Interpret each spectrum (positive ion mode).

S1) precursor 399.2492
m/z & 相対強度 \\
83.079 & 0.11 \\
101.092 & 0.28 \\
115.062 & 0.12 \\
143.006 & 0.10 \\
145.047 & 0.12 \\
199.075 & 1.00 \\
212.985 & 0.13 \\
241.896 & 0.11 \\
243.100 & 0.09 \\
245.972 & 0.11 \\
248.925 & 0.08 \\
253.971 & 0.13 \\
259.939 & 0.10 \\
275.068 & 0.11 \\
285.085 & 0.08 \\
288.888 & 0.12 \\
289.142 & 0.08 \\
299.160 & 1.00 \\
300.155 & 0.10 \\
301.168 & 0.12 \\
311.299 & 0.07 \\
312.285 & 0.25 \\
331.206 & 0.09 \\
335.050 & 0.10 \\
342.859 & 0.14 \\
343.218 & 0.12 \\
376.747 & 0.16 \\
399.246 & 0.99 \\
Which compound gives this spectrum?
Tentative composition C18H40O7P+. Observed at 460 s.

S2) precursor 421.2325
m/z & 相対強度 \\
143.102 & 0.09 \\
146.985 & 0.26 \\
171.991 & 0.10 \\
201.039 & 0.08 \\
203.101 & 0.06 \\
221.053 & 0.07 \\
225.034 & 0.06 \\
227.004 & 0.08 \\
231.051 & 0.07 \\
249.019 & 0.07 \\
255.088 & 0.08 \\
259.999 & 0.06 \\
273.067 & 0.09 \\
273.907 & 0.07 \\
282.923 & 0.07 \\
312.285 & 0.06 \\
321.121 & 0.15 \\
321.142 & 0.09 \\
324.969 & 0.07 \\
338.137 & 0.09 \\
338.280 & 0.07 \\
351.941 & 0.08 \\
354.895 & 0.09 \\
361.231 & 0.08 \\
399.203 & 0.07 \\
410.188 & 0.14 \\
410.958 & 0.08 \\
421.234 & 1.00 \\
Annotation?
Tentatively Tri(butoxyethyl)phosphate, CCCCOCCOP(=O)(OCCOCCCC)OCCOCCCC (C18H39O7P, [M+Na]+). Observed at 460 s.

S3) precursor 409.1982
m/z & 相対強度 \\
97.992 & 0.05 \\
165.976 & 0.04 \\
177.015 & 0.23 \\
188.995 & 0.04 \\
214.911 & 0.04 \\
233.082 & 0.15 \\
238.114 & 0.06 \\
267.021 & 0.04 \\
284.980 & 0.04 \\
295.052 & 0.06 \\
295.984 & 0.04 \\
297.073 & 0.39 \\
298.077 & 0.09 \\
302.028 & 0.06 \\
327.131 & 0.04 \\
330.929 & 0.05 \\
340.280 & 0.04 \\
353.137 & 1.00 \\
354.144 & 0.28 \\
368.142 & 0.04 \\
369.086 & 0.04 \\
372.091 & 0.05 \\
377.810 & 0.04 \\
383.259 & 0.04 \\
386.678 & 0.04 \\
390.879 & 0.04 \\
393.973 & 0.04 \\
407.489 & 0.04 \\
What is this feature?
Likely formula C25H28O5 ([M+H]+, ion C25H29O5+). Estimated probability 0.76. Observed at 479 s.
Annotated peaks: 233.082 C13H13O4+ | 297.073 C17H13O5+ | 353.137 C21H21O5+
Structure candidates for C25H28O5 [M+H]+, most likely first: 6,8-Diprenylnaringenin, CC(C)=CCc1c(O)c(CC=C(C)C)c2c(c1O)C(=O)CC(c1ccc(O)cc1)O2, p=10% | none of these, p=90%

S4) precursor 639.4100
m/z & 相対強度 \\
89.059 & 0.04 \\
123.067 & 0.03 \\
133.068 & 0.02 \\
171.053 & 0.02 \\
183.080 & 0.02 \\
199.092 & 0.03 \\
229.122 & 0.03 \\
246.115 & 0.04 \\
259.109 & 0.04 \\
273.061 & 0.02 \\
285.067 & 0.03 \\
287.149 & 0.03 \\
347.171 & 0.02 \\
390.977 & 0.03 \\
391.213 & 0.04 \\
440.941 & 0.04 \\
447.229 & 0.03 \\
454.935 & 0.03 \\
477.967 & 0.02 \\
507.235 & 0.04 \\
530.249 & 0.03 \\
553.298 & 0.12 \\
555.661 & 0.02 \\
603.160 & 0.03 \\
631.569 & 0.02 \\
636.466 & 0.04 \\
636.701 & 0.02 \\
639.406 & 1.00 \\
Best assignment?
Tentative composition C33H60NaO10+. A better scan would help confirm this. Observed at 487 s.

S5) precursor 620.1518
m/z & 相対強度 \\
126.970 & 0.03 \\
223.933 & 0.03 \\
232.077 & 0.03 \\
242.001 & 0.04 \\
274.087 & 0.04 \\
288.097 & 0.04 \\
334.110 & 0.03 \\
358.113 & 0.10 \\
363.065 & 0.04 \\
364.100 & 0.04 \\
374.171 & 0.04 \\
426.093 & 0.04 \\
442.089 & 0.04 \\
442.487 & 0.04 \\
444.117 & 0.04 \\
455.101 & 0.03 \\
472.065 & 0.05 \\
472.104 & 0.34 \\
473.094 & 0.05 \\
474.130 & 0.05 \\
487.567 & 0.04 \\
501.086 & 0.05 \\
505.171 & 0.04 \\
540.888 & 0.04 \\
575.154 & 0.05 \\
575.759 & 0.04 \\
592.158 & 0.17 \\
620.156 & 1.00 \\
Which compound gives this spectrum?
Neutral losses: CO to 592.158, C6H8O6 to 444.117. Observed at 469 s.

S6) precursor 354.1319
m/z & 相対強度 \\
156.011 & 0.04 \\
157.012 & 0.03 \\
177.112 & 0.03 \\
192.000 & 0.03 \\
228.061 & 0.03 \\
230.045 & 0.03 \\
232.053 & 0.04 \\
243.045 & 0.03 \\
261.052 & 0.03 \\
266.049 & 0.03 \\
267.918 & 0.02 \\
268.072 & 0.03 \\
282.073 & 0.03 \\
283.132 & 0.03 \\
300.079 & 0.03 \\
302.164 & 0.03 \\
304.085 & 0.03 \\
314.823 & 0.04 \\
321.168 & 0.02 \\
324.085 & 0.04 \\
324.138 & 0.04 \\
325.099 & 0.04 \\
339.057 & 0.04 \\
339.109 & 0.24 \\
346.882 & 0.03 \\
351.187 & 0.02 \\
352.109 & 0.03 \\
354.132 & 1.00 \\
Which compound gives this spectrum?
Tentative composition C20H20NO5+. A better scan would help confirm this. Estimated probability 0.88. Observed at 410 s.
Annotated peaks: 157.012 C6H5O5+ | 230.045 C12H8NO4+ | 261.052 C17H9O3+ | 282.073 C16H12NO4+ | 283.132 C18H19O3+ | 324.085 C18H14NO5+ | 354.132 C20H20NO5+ precursor

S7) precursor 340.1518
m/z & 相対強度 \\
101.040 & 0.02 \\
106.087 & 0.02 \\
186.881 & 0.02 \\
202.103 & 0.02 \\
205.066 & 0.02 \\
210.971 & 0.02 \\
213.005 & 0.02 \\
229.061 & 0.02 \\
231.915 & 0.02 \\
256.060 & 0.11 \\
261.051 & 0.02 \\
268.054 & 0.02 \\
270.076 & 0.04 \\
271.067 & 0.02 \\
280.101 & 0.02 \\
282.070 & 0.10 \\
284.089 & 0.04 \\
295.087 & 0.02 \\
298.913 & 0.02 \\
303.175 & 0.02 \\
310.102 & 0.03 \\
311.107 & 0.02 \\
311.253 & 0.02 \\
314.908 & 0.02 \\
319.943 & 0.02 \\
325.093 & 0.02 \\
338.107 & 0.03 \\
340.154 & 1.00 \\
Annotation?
Tentative composition C18H23NNaO4+. Observed at 438 s.

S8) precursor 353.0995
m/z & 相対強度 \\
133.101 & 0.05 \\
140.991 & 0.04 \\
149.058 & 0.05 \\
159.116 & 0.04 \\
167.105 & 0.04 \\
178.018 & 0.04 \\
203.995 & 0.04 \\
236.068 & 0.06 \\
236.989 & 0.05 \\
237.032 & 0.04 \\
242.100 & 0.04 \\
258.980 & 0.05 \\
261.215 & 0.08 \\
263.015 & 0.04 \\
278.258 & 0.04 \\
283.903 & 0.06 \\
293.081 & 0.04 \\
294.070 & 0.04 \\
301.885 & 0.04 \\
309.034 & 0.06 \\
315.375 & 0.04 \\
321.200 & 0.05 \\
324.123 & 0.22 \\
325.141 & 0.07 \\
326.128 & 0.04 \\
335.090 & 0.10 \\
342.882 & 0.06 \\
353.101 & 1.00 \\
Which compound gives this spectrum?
Tentative composition C18H18NaO6+. Observed at 415 s.

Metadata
Organism: Citrus sinensis
MS platform: maXis 4G
This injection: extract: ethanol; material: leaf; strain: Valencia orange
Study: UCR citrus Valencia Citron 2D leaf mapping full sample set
